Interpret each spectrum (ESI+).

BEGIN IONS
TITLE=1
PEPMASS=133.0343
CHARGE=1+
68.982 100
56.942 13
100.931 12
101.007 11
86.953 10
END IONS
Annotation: Probably not a sample metabolite as such: magnesium adduct ion, MgC3H9O4+. RT = 6.3 min

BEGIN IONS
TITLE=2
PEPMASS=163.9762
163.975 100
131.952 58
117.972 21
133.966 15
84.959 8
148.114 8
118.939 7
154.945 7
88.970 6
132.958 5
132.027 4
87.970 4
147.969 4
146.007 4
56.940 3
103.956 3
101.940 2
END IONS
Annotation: Likely inorganic or metal-containing ion. A better scan would help confirm this. RT = 6.3 min

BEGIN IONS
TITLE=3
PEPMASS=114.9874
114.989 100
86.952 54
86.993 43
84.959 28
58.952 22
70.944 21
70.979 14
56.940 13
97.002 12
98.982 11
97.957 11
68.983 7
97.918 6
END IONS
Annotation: Likely inorganic or metal-containing ion. RT = 6.4 min

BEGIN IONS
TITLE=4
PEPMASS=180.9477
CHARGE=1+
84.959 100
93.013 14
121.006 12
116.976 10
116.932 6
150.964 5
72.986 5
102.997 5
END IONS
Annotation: Likely inorganic or metal-containing ion. RT = 6.4 min

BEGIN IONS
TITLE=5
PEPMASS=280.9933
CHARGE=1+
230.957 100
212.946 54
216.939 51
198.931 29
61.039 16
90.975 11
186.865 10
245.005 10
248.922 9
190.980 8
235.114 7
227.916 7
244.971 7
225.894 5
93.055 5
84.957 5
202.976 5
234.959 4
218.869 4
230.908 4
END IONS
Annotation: Likely inorganic or metal-containing ion. RT = 6.4 min

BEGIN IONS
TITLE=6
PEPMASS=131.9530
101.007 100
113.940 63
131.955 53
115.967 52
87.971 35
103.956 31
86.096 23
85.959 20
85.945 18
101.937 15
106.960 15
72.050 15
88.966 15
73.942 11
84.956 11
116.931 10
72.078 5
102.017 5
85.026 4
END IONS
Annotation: Likely inorganic or metal-containing ion. RT = 6.5 min

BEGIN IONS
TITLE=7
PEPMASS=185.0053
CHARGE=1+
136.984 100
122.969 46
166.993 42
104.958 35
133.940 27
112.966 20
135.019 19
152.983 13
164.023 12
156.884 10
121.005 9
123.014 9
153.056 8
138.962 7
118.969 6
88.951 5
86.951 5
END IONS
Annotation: Likely inorganic or metal-containing ion. A better scan would help confirm this. RT = 6.5 min

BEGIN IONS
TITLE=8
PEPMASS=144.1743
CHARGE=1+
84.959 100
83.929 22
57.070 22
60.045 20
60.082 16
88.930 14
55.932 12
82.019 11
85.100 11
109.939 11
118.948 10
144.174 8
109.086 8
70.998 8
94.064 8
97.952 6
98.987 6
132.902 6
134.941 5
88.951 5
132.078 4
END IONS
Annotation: Tentative composition C9H22N+. A better scan would help confirm this. Some main peaks are unassigned, so the spectrum may be mixed. RT = 6.6 min

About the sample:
Mass spectrometer: 6545 Q-TOF LC/MS
Study design: Bronchoalveolar lavage fluid from mice with or without induced acute respiratory distress syndrome was analysed by untargeted metabolomics. ARDS mice were treated with engineered extracellular vesicles carrying IL-10 or IL-4, and compared with sham-treated and LPS-only mice and with healthy controls.
Run type: blank
Title: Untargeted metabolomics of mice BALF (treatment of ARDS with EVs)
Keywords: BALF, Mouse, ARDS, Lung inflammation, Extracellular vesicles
